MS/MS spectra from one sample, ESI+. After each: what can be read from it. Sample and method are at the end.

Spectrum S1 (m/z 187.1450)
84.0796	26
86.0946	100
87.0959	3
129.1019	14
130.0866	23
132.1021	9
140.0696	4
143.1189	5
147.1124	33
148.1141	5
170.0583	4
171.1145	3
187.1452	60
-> Composition C9H19N2O2+; not identified further. This scan alone may not settle the call. Eluted at 99 s.

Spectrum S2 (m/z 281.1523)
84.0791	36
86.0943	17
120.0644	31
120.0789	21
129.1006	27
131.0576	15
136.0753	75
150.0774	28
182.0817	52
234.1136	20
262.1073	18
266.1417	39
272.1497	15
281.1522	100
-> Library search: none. No confident formula. Fragments with one fitting formula: 120.0644 C4H10NO3+. Eluted at 100 s.

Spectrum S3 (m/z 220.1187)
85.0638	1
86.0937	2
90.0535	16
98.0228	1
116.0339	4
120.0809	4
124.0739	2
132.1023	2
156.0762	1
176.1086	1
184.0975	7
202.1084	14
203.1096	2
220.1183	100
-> Composition C9H18NO5+; not identified further. This scan alone may not settle the call. Eluted at 101 s.

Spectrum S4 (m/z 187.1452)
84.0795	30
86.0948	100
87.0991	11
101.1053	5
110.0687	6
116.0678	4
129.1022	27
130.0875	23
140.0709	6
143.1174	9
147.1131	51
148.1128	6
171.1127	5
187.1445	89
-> Composition C9H19N2O2+; not identified further. This scan alone may not settle the call. Eluted at 98 s.

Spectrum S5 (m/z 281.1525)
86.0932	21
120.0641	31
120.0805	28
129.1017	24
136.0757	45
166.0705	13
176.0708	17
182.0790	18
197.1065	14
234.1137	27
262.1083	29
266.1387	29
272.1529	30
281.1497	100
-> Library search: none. No confident formula. Fragments with one fitting formula: 120.0805 C8H10N+. Often a marker: 120.0805 (phenylalanine immonium); isomers are possible. Eluted at 99 s.

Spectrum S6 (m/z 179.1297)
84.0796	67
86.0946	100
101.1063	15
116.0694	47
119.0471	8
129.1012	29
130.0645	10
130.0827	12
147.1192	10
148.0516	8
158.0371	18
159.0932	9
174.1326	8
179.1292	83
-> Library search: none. No confident formula. Fragments with one fitting formula: 101.1063 C5H13N2+. Eluted at 103 s.

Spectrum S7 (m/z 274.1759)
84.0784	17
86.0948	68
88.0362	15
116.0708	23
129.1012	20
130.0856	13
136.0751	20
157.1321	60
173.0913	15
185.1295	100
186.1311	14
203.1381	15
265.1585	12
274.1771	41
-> C12H24N3O4+; most likely C12H23N3O4 as [M+H]+. No structure assigned. Eluted at 101 s.

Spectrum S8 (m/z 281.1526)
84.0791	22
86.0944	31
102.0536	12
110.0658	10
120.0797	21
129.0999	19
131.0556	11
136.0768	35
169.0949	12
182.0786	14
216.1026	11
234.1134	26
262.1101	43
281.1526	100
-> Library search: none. No confident formula. Eluted at 96 s.

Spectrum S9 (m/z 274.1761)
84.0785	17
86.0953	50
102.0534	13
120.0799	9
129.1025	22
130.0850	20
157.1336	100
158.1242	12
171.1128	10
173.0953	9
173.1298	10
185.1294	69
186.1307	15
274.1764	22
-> C12H24N3O4+; most likely C12H23N3O4 as [M+H]+. No structure assigned. Eluted at 98 s.
Peak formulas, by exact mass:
  274.1764 precursor
  171.1128 C8H15N2O2+
  157.1336 C8H17N2O+
  129.1025 C6H13N2O+
  120.0799 C8H10N+
  86.0953 C5H12N+

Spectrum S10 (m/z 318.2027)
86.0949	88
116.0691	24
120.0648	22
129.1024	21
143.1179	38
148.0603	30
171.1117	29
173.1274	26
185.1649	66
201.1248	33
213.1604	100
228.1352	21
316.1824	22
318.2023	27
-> Tentative composition C14H28N3O5+. The call may need more than this one scan. Eluted at 98 s.
Peak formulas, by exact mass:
  318.2023 precursor
  213.1604 C11H21N2O2+
  201.1248 C12H15N3+•
  185.1649 C10H21N2O+
  173.1274 C8H17N2O2+
  171.1117 C8H15N2O2+
  148.0603 C5H10NO4+
  143.1179 C7H15N2O+
  129.1024 C6H13N2O+
  120.0648 C4H10NO3+

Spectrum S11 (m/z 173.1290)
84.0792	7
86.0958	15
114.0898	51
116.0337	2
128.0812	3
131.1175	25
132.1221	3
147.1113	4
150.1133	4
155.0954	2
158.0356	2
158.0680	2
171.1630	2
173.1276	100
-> C8H17N2O2+; most likely C8H16N2O2 as [M+H]+. No structure assigned. Eluted at 95 s.

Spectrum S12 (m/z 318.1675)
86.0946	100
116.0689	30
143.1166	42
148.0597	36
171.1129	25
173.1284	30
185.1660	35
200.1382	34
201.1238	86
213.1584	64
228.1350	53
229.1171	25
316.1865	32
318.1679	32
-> C13H24N3O6+; most likely C13H23N3O6 as [M+H]+. No structure assigned. Eluted at 100 s.
Peak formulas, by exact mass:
  318.1679 precursor
  229.1171 C10H17N2O4+ (loss of C3H7NO2)
  213.1584 C11H21N2O2+
  201.1238 C9H17N2O3+
  200.1382 C9H18N3O2+
  173.1284 C8H17N2O2+
  171.1129 C8H15N2O2+
  148.0597 C5H10NO4+

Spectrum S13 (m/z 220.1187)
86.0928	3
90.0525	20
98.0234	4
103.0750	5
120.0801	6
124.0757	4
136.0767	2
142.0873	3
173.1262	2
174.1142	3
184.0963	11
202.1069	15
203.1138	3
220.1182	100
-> Likely pantothenic acid, CC(C)(CO)C(O)C(=O)NCCC(=O)O (C9H17NO5, [M+H]+). Eluted at 99 s.
Peak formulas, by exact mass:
  220.1182 precursor
  202.1069 C9H16NO4+ (loss of H2O)
  184.0963 C9H14NO3+ (loss of 2 H2O)
  124.0757 C7H10NO+ (loss of C2H8O4)
  120.0801 C8H10N+
  103.0750 C5H11O2+
  98.0234 C4H4NO2+
Possible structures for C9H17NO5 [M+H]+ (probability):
  pantothenic acid, CC(C)(CO)C(O)C(=O)NCCC(=O)O 0.88
  other 0.12

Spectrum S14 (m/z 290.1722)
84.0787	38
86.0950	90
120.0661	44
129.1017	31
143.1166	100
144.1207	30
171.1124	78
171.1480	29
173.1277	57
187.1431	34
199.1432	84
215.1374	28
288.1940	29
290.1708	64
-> Composition C12H24N3O5+; not identified further. This scan alone may not settle the call. Eluted at 95 s.

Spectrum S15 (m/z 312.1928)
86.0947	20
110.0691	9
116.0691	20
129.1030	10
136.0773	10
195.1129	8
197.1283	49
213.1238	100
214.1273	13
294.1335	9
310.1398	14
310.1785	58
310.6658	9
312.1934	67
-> Likely Val-pro-pro, CC(C)C(N)C(=O)N1CCCC1C(=O)N1CCCC1C(=O)O or a close isomer (C15H25N3O4, [M+H]+). Eluted at 103 s.
Peak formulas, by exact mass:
  312.1934 precursor
  213.1238 C10H17N2O3+ (loss of C5H9NO)
  197.1283 C10H17N2O2+
  195.1129 C10H15N2O2+
  129.1030 C6H13N2O+
Possible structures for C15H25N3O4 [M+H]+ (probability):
  Val-pro-pro, CC(C)C(N)C(=O)N1CCCC1C(=O)N1CCCC1C(=O)O 0.44
  other 0.56

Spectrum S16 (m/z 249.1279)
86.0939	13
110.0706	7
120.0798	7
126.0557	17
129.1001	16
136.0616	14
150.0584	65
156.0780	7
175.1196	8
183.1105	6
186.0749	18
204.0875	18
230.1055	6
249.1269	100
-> [M+H]+ of C10H20N2O3S; a weak lead is met-val, CSCCC(N)C(=O)NC(C(=O)O)C(C)C or something close to it. This scan alone may not settle the call. Eluted at 96 s.
Peak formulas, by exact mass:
  249.1269 precursor
  150.0584 C5H12NO2S+ (loss of C5H9NO)
  126.0557 C6H8NO2+
  120.0798 C8H10N+
Possible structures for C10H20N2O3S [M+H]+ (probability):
  met-val, CSCCC(N)C(=O)NC(C(=O)O)C(C)C 0.36
  other 0.64

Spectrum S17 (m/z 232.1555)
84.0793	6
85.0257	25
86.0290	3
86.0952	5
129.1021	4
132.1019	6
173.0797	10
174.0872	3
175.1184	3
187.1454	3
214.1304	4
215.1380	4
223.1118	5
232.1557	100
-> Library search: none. No confident formula. Fragments with one fitting formula: 132.1019 C6H14NO2+. Eluted at 98 s.

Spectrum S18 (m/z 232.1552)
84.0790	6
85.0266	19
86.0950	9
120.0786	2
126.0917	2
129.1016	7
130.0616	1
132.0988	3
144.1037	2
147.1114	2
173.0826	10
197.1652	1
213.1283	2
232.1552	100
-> Composition C11H22NO4+; not identified further. This scan alone may not settle the call. Eluted at 101 s.

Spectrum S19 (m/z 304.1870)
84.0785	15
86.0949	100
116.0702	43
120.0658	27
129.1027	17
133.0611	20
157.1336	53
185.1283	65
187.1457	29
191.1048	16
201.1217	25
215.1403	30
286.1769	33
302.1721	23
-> Tentative composition C13H26N3O5+. Eluted at 100 s.
Peak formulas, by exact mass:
  286.1769 C13H24N3O4+ (loss of H2O)
  215.1403 C13H17N3+•
  191.1048 C10H13N3O+•
  185.1283 C9H17N2O2+
  157.1336 C8H17N2O+
  133.0611 C4H9N2O3+
  129.1027 C6H13N2O+
  120.0658 C4H10NO3+
  116.0702 C5H10NO2+
Possible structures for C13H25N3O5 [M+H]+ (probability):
  Ala-Leu-Thr, CC(C)CC(NC(=O)C(C)N)C(=O)NC(C(=O)O)C(C)O 0.14
  other 0.86

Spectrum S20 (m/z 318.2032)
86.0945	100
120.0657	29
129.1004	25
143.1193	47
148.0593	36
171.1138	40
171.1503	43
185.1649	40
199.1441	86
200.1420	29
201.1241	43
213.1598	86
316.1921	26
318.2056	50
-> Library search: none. No confident formula. Fragments with one fitting formula: 120.0657 C4H10NO3+. Eluted at 97 s.

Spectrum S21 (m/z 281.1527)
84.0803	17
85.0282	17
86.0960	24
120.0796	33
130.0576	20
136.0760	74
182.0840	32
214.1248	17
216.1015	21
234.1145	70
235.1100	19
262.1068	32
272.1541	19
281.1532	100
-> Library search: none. No confident formula. Losses from the precursor: C2H6O to 235.1100. Fragments with one fitting formula: 86.0960 C5H12N+, 85.0282 C4H5O2+, 84.0803 C5H10N+. Often a marker: 86.0960 (leucine or isoleucine immonium), 84.0803 (lysine or pipecolate immonium); isomers are possible. Eluted at 97 s.

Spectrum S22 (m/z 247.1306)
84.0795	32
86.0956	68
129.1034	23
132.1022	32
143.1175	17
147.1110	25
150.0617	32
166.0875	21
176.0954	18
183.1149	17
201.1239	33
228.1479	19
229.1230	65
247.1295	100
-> Composition C10H19N2O5+; not identified further. This scan alone may not settle the call. Eluted at 95 s.

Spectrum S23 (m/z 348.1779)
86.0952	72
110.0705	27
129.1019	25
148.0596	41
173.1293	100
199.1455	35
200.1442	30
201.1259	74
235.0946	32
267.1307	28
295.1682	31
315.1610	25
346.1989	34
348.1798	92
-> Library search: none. No confident formula. Fragments with one fitting formula: 110.0705 C5H8N3+. Often a marker: 110.0705 (histidine immonium); isomers are possible. Eluted at 95 s.

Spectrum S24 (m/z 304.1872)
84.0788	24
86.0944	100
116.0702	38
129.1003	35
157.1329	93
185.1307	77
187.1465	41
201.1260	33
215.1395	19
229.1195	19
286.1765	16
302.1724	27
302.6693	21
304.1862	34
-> Tentative composition C13H26N3O5+. This scan alone may not settle the call. Eluted at 96 s.

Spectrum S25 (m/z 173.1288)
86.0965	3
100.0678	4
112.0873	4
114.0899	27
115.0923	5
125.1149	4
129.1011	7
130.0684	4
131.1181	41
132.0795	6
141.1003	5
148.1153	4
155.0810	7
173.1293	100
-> C8H17N2O2+; most likely C8H16N2O2 as [M+H]+. No structure assigned. Eluted at 96 s.

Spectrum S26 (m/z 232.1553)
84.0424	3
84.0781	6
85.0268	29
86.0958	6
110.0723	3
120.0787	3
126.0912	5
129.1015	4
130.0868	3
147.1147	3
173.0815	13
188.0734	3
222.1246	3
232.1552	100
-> Composition C11H22NO4+; not identified further. Eluted at 99 s.

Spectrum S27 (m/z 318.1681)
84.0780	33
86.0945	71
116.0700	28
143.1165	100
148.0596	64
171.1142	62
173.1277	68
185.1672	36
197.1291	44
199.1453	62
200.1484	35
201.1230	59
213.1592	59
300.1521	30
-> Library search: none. No confident formula. Fragments with one fitting formula: 116.0700 C5H10NO2+. Eluted at 95 s.

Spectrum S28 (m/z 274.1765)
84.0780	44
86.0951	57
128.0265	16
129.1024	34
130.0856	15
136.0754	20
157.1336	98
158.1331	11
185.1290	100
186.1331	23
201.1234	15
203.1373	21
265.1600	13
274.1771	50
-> C12H24N3O4+; most likely C12H23N3O4 as [M+H]+. No structure assigned. Eluted at 100 s.
Peak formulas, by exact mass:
  274.1771 precursor
  201.1234 C9H17N2O3+ (loss of C3H7NO)
  185.1290 C9H17N2O2+ (loss of C3H7NO2)
  157.1336 C8H17N2O+
  136.0754 C8H10NO+
  130.0856 C6H12NO2+
  129.1024 C6H13N2O+

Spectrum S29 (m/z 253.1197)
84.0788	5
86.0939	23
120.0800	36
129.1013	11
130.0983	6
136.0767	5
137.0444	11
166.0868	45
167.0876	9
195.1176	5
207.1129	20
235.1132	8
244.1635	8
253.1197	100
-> C12H17N2O4+; most likely C12H16N2O4 as [M+H]+. No structure assigned. This scan alone may not settle the call. Eluted at 101 s.
Peak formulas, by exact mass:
  253.1197 precursor
  207.1129 C11H15N2O2+ (loss of CH2O2)
  166.0868 C9H12NO2+ (loss of C3H5NO2)
  129.1013 C6H13N2O+
  120.0800 C8H10N+
Possible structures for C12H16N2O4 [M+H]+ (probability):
  Ser-phe, NC(CO)C(=O)NC(Cc1ccccc1)C(=O)O 0.19
  other 0.81

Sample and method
Sample origin: Mus musculus
Acquired on: maXis
Preparation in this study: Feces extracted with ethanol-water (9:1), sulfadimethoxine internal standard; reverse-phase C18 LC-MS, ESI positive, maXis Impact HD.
Health: no IgA
Genotype: Iga knockout
Material: feces
Treatment: normal chow diet
Extract: ethanol-water (9:1)
Strain: C57Bl/6
Time: 11 months
Antibiotics: none
Method: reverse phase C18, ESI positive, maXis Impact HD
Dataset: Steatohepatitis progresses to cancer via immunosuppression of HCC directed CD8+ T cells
